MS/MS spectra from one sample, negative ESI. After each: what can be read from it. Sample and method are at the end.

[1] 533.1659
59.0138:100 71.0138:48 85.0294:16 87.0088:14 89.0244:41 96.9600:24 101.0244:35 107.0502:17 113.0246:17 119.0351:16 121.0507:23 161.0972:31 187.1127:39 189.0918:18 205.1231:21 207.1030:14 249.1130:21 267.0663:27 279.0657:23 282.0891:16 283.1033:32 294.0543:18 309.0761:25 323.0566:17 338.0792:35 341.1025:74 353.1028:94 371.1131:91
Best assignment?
Best ion formula, uncertain: C26H29O12-. Estimated probability 0.89. Energy setting: 27.5.

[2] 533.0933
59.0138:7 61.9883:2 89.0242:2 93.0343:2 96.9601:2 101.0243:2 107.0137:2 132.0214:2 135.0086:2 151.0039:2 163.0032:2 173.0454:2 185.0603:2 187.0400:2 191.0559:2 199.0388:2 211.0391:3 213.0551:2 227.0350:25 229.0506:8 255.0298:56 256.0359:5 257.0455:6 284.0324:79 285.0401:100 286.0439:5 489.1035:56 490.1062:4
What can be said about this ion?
The ion is C24H21O14-. Class: Flavonoids. Estimated probability 1.00. Energy setting: 27.5.

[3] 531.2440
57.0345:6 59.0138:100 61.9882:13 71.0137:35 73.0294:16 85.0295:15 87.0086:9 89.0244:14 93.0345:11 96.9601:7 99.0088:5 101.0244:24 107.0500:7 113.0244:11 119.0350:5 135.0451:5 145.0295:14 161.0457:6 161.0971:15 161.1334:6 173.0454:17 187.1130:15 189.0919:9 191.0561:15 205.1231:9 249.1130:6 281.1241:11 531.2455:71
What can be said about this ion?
Fragments with one fitting formula: 101.0244 C4H5O3-, 85.0295 C4H5O2-, 73.0294 C3H5O2-, 71.0137 C3H3O2-, 59.0138 C2H3O2-. Energy setting: 27.5.

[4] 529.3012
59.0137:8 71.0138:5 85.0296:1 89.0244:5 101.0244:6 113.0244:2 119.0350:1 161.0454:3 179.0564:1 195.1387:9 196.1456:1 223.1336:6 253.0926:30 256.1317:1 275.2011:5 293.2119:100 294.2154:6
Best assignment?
A weak lead: MGMG 18:3;O, C27H46O10, [M-H]-. Estimated probability 0.59. Energy setting: 27.5.

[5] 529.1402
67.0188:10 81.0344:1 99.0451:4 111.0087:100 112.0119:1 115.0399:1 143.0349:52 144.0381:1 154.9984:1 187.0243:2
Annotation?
Formula candidates: C24H25N4O8S-, score 0.30. Fragments with one fitting formula: 111.0087 C5H3O3-, 67.0188 C4H3O-. Energy setting: 27.5.

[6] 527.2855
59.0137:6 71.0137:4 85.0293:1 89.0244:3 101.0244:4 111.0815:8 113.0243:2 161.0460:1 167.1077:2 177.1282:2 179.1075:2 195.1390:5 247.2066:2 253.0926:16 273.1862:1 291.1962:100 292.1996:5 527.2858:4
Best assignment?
Ion C27H43O10-, likely [M-H]- of C27H44O10; structure open. Energy setting: 27.5.

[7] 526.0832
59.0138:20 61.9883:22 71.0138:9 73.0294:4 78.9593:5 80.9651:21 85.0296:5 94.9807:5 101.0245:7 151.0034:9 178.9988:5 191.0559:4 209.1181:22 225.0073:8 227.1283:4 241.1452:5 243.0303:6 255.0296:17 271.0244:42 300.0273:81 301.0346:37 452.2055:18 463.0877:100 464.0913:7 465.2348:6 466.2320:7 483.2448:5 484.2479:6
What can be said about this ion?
Fragments with one fitting formula: 101.0245 C4H5O3-, 71.0138 C3H3O2-, 59.0138 C2H3O2-. Energy setting: 27.5.

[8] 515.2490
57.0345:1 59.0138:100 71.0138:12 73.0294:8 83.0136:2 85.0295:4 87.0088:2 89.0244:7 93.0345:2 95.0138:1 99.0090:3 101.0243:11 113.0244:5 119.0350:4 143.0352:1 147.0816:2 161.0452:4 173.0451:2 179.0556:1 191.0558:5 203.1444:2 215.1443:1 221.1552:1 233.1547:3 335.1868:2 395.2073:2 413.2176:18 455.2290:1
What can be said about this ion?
Best ion formula, uncertain: C25H39O11-. Estimated probability 0.84. Energy setting: 27.5.

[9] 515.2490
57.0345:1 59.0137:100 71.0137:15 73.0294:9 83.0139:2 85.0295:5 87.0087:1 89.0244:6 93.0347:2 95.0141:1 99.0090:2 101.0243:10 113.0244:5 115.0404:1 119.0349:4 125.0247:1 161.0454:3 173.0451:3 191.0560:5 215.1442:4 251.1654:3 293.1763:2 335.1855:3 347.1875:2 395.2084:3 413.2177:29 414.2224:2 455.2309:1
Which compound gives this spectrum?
Best ion formula, uncertain: C25H39O11-. Estimated probability 0.84. Energy setting: 27.5.

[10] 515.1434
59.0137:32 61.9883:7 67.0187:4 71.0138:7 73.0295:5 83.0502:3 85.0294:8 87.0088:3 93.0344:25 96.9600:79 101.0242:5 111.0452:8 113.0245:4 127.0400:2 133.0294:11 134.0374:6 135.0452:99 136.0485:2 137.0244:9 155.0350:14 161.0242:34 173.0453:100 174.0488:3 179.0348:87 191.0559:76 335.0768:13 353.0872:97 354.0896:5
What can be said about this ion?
Tentatively 4-O-(4-O-glucopyranosylcaffeoyl)quinic acid, O=C(C=Cc1ccc(OC2OC(CO)C(O)C(O)C2O)c(O)c1)OC1C(O)CC(O)(C(=O)O)CC1O or a related isomer (C22H28O14, [M-H]-). Estimated probability 0.51. Energy setting: 27.5.

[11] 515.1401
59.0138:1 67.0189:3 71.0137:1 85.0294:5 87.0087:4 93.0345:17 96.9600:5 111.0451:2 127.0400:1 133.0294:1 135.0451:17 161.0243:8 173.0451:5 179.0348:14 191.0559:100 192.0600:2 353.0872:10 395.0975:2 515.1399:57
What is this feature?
The ion is C22H27O14-. Estimated probability 1.00. Energy setting: 27.5.

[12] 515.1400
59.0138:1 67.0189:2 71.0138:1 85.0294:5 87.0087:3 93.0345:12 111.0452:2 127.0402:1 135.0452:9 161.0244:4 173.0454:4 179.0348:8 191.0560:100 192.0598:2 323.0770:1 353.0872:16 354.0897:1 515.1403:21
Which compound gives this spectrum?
Tentatively O=C(C=Cc1ccc(OC2OC(CO)C(O)C(O)C2O)c(O)c1)OC1CC(O)(C(=O)O)CC(O)C1O or a related isomer (C22H28O14, [M-H]-). Estimated probability 0.53. Energy setting: 27.5.
Possible structures for C22H28O14 [M-H]- (probability): O=C(C=Cc1ccc(OC2OC(CO)C(O)C(O)C2O)c(O)c1)OC1CC(O)(C(=O)O)CC(O)C1O 34%; 4-O-(4-O-glucopyranosylcaffeoyl)quinic acid, O=C(C=Cc1ccc(OC2OC(CO)C(O)C(O)C2O)c(O)c1)OC1C(O)CC(O)(C(=O)O)CC1O 4%; not listed 62%

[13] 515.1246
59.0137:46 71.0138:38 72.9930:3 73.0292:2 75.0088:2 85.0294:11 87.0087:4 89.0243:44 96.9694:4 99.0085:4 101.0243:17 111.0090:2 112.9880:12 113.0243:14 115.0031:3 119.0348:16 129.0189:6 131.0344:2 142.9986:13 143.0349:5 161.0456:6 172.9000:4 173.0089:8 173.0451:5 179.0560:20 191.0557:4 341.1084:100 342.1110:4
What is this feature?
Ion C18H27O17-, likely [M-H]- of C18H28O17; structure open. Estimated probability 0.94. Energy setting: 27.5.

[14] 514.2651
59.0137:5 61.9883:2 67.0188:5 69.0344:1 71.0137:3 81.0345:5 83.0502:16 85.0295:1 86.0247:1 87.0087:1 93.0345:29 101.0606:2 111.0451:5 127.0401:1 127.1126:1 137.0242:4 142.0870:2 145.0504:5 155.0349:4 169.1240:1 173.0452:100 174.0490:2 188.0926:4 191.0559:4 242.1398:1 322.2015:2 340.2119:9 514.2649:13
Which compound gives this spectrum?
Fragments with one fitting formula: 111.0451 C6H7O2-, 93.0345 C6H5O-, 83.0502 C5H7O-, 81.0345 C5H5O-, 59.0137 C2H3O2-. Commonly read as 93.0345 (phenolate), though other structures fit. Energy setting: 27.5.

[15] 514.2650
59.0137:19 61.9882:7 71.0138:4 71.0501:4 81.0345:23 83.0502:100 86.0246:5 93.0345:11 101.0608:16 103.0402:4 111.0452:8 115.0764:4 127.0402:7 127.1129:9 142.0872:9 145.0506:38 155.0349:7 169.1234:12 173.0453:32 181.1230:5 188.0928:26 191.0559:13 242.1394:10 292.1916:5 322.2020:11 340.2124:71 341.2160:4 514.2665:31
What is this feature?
Fragments with one fitting formula: 101.0608 C5H9O2-, 93.0345 C6H5O-, 83.0502 C5H7O-, 81.0345 C5H5O-, 59.0137 C2H3O2-. Energy setting: 27.5.

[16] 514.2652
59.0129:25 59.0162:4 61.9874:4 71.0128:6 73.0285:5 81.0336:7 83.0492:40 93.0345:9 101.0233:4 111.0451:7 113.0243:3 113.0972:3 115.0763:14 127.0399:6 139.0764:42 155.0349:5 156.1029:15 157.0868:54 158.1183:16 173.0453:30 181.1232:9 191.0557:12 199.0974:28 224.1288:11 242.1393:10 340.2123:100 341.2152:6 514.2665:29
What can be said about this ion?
Fragments with one fitting formula: 115.0763 C6H11O2-, 111.0451 C6H7O2-, 93.0345 C6H5O-. Energy setting: 27.5.

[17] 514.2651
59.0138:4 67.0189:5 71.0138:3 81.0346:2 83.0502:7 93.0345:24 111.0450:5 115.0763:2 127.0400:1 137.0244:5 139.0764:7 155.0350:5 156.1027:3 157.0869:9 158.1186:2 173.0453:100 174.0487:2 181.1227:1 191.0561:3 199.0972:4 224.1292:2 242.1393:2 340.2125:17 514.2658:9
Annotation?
Fragments with one fitting formula: 93.0345 C6H5O-, 83.0502 C5H7O-. Commonly read as 93.0345 (phenolate), though other structures fit. Energy setting: 27.5.

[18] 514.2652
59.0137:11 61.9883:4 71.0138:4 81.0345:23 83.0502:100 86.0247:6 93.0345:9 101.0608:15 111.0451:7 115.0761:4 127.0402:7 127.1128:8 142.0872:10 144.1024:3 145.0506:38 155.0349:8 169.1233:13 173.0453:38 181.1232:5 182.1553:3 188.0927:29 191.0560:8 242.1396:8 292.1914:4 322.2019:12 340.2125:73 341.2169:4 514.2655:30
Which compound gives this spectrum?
Fragments with one fitting formula: 101.0608 C5H9O2-, 93.0345 C6H5O-, 83.0502 C5H7O-, 81.0345 C5H5O-, 59.0137 C2H3O2-. Energy setting: 27.5.

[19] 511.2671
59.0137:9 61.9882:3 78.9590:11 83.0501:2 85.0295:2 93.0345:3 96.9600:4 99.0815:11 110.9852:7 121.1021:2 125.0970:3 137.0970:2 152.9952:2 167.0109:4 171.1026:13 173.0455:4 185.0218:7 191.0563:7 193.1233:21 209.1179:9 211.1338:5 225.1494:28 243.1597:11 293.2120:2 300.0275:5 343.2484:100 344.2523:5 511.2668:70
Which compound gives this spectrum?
Fragments with one fitting formula: 99.0815 C6H11O-, 59.0137 C2H3O2-. Energy setting: 27.5.

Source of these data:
Species named by the depositors: Calystegia hederacea
MS platform: Q Exactive
Title: Reference metabolome of Calystegia hederacea, several tissues, redundant spectra removed
